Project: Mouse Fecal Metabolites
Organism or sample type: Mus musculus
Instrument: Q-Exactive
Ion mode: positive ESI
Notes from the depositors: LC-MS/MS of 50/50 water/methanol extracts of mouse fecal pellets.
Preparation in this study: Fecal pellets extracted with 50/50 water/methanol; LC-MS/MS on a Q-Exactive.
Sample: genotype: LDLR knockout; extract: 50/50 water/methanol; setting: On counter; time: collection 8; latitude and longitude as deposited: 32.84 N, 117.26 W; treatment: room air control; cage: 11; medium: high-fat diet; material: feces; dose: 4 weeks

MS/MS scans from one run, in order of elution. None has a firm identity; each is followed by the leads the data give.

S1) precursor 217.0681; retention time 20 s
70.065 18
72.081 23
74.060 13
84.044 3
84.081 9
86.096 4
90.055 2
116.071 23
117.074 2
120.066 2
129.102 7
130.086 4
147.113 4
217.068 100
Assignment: Low-mass fragments fit 84.044 C4H6NO+, 74.060 C3H8NO+, 70.065 C4H8N+. No formula scored well. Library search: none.

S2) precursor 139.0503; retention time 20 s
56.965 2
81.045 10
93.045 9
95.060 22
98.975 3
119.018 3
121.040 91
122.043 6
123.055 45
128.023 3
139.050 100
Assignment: [M+H]+ of C6H6N2O2, probably Urocanic acid, O=C(O)C=Cc1cnc[nH]1. Class: Azoles. Estimated probability 0.89.
Chance of each structure for C6H6N2O2 [M+H]+: Urocanic acid, O=C(O)C=Cc1cnc[nH]1: 89%; other: 11%
Annotated peaks: 139.050: C6H7N2O2+ (precursor); 121.040: C6H5N2O+ (H2O lost); 95.060: C5H7N2+ (CO2 lost); 93.045: C5H5N2+ (CH2O2 lost); 81.045: C4H5N2+ (C2H2O2 lost)

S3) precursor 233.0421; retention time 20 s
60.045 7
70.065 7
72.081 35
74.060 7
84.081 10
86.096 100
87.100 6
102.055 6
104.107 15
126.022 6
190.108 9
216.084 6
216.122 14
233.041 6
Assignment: Low-mass fragments fit 102.055 C4H8NO2+, 84.081 C5H10N+, 74.060 C3H8NO+, 72.081 C4H10N+, 70.065 C4H8N+, 60.045 C2H6NO+. No formula scored well. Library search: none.

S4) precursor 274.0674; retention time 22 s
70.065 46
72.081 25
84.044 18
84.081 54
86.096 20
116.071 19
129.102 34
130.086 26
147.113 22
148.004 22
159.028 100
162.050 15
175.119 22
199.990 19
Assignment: Low-mass fragments fit 116.071 C5H10NO2+, 86.096 C5H12N+, 84.081 C5H10N+, 84.044 C4H6NO+, 72.081 C4H10N+, 70.065 C4H8N+. Tentative formulas, best first: C9H12N3O7+, score 0.17. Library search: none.

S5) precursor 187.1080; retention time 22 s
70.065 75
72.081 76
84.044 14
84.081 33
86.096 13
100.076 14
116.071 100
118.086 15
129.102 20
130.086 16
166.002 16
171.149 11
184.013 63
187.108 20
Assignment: [M+H]+ of C8H14N2O3; probably Alanyl-proline, CC(N)C(=O)N1CCCC1C(=O)O or a near isomer. Class: Carboxylic acids and derivatives. Estimated probability 0.73.
Chance of each structure for C8H14N2O3 [M+H]+: Alanyl-proline, CC(N)C(=O)N1CCCC1C(=O)O: 73%; other: 27%
Annotated peaks: 187.108: C8H15N2O3+ (precursor); 130.086: C6H12NO2+ (C2H3NO lost); 129.102: C6H13N2O+ (C2H2O2 lost); 118.086: C5H12NO2+ (C3H3NO lost); 116.071: C5H10NO2+ (C3H5NO lost); 100.076: C5H10NO+ (C3H5NO2 lost); 86.096: C5H12N+ (C3H3NO3 lost); 84.081: C5H10N+ (C3H5NO3 lost); 84.044: C4H6NO+ (C4H9NO2 lost); 72.081: C4H10N+ (C4H5NO3 lost); 70.065: C4H8N+ (C4H7NO3 lost)

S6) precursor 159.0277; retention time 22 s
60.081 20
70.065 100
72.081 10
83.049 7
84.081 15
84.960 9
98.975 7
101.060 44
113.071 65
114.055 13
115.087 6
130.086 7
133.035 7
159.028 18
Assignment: No formula scored well. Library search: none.

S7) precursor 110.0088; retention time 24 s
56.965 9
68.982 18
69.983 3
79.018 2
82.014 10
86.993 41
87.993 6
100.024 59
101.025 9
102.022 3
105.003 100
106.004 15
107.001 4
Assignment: Likely magnesium adduct ion: MgC3H4NO2+. Estimated probability 0.96.

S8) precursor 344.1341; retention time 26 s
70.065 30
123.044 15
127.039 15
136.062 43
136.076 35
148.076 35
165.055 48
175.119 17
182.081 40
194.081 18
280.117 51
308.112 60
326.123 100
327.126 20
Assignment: [M+H]+ of C15H21NO8; a weak lead is N-Fructosyl tyrosine, O=C(O)C(Cc1ccc(O)cc1)NCC1(O)OC(CO)C(O)C1O or something close to it. Class: Carboxylic acids and derivatives. Estimated probability 0.54.
Chance of each structure for C15H21NO8 [M+H]+: N-Fructosyl tyrosine, O=C(O)C(Cc1ccc(O)cc1)NCC1(O)OC(CO)C(O)C1O: 54%; N-(1-deoxy-fructopyranos-1-yl)-tyrosine betaine, O=C(O)C(Cc1ccc(O)cc1)NCC1(O)OCC(O)C(O)C1O: 21%; O=C(O)C(Cc1ccc(O)cc1)NCC(=O)C(O)C(O)C(O)CO: 9%; other: 16%
Annotated peaks: 326.123: C15H20NO7+ (H2O lost); 308.112: C15H18NO6+ (2 H2O lost); 280.117: C14H18NO5+ (CH2O2 + H2O lost); 194.081: C10H12NO3+ (C5H10O5 lost); 182.081: C9H12NO3+ (C6H10O5 lost); 165.055: C9H9O3+ (C6H13NO5 lost); 148.076: C9H10NO+ (C6H12O7 lost); 136.076: C8H10NO+; 127.039: C6H7O3+; 123.044: C7H7O2+; 70.065: C4H8N+
